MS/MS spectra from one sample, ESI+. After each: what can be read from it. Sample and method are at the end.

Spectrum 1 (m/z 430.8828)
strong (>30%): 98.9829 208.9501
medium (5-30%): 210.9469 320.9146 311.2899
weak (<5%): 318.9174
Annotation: Likely inorganic or metal-containing ion. tR 39.2 min.

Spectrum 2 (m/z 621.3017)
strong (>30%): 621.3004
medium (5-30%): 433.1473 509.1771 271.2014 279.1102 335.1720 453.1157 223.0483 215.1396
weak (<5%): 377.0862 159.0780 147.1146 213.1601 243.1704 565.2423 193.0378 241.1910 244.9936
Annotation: Candidate ion formulas, none certain: C31H45N2O11+ (score 0.09, explains 90%). tR 42.4 min.

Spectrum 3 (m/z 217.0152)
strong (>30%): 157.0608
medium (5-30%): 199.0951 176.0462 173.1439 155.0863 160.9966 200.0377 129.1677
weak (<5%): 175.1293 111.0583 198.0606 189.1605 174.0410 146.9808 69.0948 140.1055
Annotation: Unknown. tR 32.5 min.

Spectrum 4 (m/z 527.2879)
strong (>30%): 161.0604 [C10H9O2+] 123.0455 289.0975 [C18H13N2O2+] 395.2111 [C27H27N2O+] 143.0501 [C10H7O+] 175.1122 [C12H15O+] 259.0877 [C17H11N2O+] 105.0353 145.0658
medium (5-30%): 339.1492 109.0301 175.0760 [C11H11O2+] 177.0106 321.1226 [C19H17N2O3+] 131.0502 159.0181 335.1180 93.0355
Annotation: Ion formula probably C28H39N4O6+. This scan alone may not settle the call. tR 37.4 min.

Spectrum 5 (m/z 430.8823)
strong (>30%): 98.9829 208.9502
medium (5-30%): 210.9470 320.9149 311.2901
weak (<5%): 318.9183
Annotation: Likely inorganic or metal-containing ion. tR 41.4 min.

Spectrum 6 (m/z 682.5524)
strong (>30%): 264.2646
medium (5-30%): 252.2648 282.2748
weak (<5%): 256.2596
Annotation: Likely inorganic or metal-containing ion. This scan alone may not settle the call. tR 41.8 min.

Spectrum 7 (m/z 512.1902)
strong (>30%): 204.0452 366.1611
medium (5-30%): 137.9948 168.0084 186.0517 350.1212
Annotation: Candidate ion formulas, none certain: C20H35NO12P+ (score 0.14, explains 96%); C25H31NNaO9+ (score 0.11, explains 92%). tR 47.6 min.

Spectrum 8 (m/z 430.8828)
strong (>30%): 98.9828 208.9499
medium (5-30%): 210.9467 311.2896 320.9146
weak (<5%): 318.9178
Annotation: Likely inorganic or metal-containing ion. tR 40.2 min.

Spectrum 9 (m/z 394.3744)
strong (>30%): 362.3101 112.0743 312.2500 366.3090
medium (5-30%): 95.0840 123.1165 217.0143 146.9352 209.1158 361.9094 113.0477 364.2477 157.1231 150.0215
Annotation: Small ions: 157.1231 C9H17O2+, 123.1165 C9H15+. tR 32.6 min.

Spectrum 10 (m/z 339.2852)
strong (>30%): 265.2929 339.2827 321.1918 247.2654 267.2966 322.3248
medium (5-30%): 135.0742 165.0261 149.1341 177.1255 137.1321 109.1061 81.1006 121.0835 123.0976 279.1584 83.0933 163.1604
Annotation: Small ions: 137.1321 C10H17+. tR 42.0 min.

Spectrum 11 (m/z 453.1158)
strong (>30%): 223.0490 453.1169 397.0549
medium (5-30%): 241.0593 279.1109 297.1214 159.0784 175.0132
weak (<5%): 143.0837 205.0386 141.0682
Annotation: Ion formula probably C22H22NaO9+. This scan alone may not settle the call. Much of the strong signal is not assigned to this ion. tR 38.0 min.

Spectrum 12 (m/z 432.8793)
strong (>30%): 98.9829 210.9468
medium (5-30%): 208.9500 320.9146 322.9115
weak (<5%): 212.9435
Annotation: Likely inorganic or metal-containing ion. tR 36.9 min.

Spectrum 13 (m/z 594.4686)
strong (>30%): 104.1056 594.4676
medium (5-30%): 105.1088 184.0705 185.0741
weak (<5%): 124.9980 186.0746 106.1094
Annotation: Ion formula probably C32H67NO6P+. What was isolated is the M+2 isotope of that ion. tR 43.0 min.

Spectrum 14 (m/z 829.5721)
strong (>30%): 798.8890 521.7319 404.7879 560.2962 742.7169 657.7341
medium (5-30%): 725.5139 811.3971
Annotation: Ion formula probably C42H83N2NaO10P+. Another ion of the same compound would help confirm this. tR 46.4 min.

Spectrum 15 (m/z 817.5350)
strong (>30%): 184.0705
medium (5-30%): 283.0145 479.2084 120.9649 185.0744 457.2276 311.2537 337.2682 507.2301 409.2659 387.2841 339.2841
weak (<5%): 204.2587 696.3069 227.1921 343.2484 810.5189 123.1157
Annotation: Ion formula probably C42H78N2O11P+. This scan alone may not settle the call. tR 39.9 min.

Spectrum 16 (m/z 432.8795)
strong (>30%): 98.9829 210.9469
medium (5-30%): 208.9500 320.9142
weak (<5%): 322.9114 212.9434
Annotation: Likely inorganic or metal-containing ion. tR 39.6 min.

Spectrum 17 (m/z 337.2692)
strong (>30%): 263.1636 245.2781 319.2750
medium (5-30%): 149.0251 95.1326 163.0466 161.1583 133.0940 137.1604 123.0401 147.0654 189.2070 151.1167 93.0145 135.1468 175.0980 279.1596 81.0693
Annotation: Small ions: 81.0693 C6H9+. tR 44.0 min.

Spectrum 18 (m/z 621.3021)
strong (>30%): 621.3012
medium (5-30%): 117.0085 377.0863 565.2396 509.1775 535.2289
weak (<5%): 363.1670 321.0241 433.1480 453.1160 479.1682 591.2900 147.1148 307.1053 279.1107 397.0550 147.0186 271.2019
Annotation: Losses from the precursor: CH2O to 591.2900, C4H8 to 565.2396. Candidate ion formulas, none certain: C31H45N2O11+ (score 0.13, explains 93%). tR 40.2 min.

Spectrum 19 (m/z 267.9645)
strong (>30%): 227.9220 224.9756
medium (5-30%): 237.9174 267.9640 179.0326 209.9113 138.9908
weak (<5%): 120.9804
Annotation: Likely inorganic or metal-containing ion. tR 36.3 min.

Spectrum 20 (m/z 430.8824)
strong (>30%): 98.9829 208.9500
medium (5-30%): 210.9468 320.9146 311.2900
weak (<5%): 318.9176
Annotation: Likely inorganic or metal-containing ion. tR 42.9 min.

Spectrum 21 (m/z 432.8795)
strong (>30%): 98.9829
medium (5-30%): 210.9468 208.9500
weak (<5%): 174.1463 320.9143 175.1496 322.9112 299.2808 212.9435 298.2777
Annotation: Likely inorganic or metal-containing ion. tR 33.7 min.

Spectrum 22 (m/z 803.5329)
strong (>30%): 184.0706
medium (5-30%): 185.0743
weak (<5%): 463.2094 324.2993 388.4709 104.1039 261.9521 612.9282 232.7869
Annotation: Ion formula probably C45H76N2O8P+. This scan alone may not settle the call. tR 32.9 min.

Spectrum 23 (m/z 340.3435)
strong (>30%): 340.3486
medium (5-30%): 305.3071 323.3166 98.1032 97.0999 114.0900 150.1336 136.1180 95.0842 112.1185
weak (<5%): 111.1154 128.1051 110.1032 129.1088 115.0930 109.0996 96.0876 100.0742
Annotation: Losses from the precursor: NH3 to 323.3166, H2O + NH3 to 305.3071. tR 38.4 min.

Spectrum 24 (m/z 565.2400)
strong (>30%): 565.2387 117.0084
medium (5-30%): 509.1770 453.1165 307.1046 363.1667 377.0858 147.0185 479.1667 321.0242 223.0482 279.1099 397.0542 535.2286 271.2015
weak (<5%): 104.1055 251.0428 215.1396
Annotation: Losses from the precursor: CH2O to 535.2286, C4H8 to 509.1770. Candidate ion formulas, none certain: C27H37N2O11+ (score 0.14, explains 89%). tR 40.5 min.

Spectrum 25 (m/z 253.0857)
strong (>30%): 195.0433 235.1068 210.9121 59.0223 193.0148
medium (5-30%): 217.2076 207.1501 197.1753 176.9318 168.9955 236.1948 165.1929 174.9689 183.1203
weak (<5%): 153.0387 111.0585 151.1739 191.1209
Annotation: Ion formula probably C16H13O3+. Much of the strong signal is not assigned to this ion. tR 40.1 min.

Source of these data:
Sample origin: Homo sapiens
Acquired on: LTQ Orbitrap Velos
Material: cultured lung cells, lipid extract
Time: 36 h
Strain: Calu-3
Treatment: pandemic H1N1 influenza virus (Cal04)
Method: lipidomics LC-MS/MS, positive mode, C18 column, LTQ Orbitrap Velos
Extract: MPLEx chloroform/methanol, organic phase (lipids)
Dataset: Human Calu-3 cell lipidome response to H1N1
Tags: omics, lipidomics, H7N9
